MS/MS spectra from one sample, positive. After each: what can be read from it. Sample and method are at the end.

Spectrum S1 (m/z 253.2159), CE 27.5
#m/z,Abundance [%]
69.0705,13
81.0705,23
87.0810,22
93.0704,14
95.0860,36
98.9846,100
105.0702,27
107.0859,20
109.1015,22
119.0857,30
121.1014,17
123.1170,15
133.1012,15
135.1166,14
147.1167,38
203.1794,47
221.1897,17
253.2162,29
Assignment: The ion is C16H29O2+. Confidence 1.00.
Peak formulas, by exact mass: 69.0705 C5H9+; 81.0705 C6H9+; 87.0810 C5H11O+; 93.0704 C7H9+; 95.0860 C7H11+; 105.0702 C8H9+; 107.0859 C8H11+; 109.1015 C8H13+; 119.0857 C9H11+; 121.1014 C9H13+; 123.1170 C9H15+; 133.1012 C10H13+; 135.1166 C10H15+; 203.1794 C15H23+ (loss of CH6O2); 221.1897 C15H25O+ (loss of CH4O); 253.2162 precursor

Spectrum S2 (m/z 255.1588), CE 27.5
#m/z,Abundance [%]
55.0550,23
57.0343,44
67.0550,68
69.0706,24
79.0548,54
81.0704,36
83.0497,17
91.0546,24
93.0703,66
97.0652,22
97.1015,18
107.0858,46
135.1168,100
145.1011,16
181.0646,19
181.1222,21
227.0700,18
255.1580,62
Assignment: C14H23O4+; most likely C14H22O4 as [M+H]+. No structure assigned. Confidence 0.71.
Peak formulas, by exact mass: 55.0550 C4H7+; 57.0343 C3H5O+; 67.0550 C5H7+; 69.0706 C5H9+; 79.0548 C6H7+; 81.0704 C6H9+; 83.0497 C5H7O+; 91.0546 C7H7+; 93.0703 C7H9+; 97.0652 C6H9O+; 97.1015 C7H13+; 107.0858 C8H11+; 135.1168 C10H15+; 145.1011 C11H13+; 181.1222 C11H17O2+ (loss of C3H6O2); 255.1580 precursor

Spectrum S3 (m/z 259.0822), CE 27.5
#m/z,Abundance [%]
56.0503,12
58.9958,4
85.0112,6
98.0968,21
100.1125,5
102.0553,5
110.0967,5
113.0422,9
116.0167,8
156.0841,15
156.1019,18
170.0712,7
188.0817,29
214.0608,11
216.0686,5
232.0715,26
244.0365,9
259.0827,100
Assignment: Precursor loses HCN to 232.0715, CH3NO to 214.0608. Fragments with one fitting formula: 170.0712 C10H8N3+, 102.0553 C4H8NO2+.

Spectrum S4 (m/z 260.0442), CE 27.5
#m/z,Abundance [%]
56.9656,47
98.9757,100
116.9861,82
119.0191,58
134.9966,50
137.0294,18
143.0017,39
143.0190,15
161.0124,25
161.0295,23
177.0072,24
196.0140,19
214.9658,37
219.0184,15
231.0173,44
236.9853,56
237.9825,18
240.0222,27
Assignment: Precursor loses C8H13NO5 to 56.9656.

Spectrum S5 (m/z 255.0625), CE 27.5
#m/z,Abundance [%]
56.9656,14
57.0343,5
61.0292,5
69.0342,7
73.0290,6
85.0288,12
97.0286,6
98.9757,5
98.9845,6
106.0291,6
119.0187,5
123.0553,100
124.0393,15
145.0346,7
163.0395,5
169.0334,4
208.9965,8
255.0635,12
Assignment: Fragments with one fitting formula: 124.0393 C6H6NO2+, 123.0553 C6H7N2O+, 97.0286 C5H5O2+, 85.0288 C4H5O2+, 73.0290 C3H5O2+, 69.0342 C4H5O+.

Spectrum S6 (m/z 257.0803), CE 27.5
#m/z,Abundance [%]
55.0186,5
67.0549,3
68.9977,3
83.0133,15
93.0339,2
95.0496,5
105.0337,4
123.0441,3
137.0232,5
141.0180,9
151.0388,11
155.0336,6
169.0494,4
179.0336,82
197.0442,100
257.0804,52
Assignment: C15H13O4+; most likely C15H12O4 as [M+H]+. No structure assigned. Confidence 0.97.
Peak formulas, by exact mass: 55.0186 C3H3O+; 83.0133 C4H3O2+; 95.0496 C6H7O+; 137.0232 C7H5O3+; 141.0180 C6H5O4+; 151.0388 C8H7O3+; 155.0336 C7H7O4+; 179.0336 C9H7O4+ (loss of C6H6); 257.0804 precursor

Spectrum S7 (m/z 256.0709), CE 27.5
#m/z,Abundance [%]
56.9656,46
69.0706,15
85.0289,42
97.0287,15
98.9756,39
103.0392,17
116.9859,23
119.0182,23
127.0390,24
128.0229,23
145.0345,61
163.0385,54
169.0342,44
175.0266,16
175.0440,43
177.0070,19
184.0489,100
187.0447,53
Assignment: Fragments with one fitting formula: 127.0390 C6H7O3+, 103.0392 C4H7O3+, 97.0287 C5H5O2+, 85.0289 C4H5O2+, 69.0706 C5H9+.

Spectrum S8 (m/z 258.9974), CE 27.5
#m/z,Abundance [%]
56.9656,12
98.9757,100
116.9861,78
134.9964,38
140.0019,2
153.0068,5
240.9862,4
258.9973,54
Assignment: Reads as inorganic or metal-containing ion. Confidence 0.80.

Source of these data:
Organism listed for the study: Hypericum longistylum
Instrument: Q Exactive
Study: Reference metabolome of Hypericum longistylum, several tissues, redundant spectra removed
